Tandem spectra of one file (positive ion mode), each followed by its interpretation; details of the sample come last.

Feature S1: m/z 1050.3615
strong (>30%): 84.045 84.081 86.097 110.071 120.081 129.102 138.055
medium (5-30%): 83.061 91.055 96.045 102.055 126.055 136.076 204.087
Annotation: By mass alone: 138.055 C7H8NO2+, 136.076 C8H10NO+, 129.102 C6H13N2O+, 126.055 C6H8NO2+, 120.081 C8H10N+, 110.071 C5H8N3+, 102.055 C4H8NO2+, 96.045 C5H6NO+, 91.055 C7H7+, 86.097 C5H12N+, 84.081 C5H10N+, 84.045 C4H6NO+. Often a marker: 136.076 (tyrosine immonium), 120.081 (phenylalanine immonium), 110.071 (histidine immonium); isomers are possible. Retention 172 s.

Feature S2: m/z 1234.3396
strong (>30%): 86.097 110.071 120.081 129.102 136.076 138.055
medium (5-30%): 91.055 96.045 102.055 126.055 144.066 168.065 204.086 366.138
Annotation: By mass alone: 168.065 C8H10NO3+, 144.066 C6H10NO3+, 138.055 C7H8NO2+, 136.076 C8H10NO+, 129.102 C6H13N2O+, 126.055 C6H8NO2+, 120.081 C8H10N+, 110.071 C5H8N3+, 102.055 C4H8NO2+, 96.045 C5H6NO+, 91.055 C7H7+, 86.097 C5H12N+. Often a marker: 136.076 (tyrosine immonium), 120.081 (phenylalanine immonium), 110.071 (histidine immonium); isomers are possible. Retention 172 s.

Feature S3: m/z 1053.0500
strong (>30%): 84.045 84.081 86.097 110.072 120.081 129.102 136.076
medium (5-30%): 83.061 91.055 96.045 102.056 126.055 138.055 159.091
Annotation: By mass alone: 159.091 C10H11N2+, 138.055 C7H8NO2+, 136.076 C8H10NO+, 129.102 C6H13N2O+, 126.055 C6H8NO2+, 120.081 C8H10N+, 110.072 C5H8N3+, 96.045 C5H6NO+, 86.097 C5H12N+, 84.081 C5H10N+, 84.045 C4H6NO+, 83.061 C4H7N2+. Often a marker: 136.076 (tyrosine immonium), 120.081 (phenylalanine immonium), 110.072 (histidine immonium); isomers are possible. Retention 176 s.

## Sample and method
Source: Mus musculus
MS platform: Q Exactive
Run details: run type: standard; method: C8 column, positive mode, Q Exactive
Project: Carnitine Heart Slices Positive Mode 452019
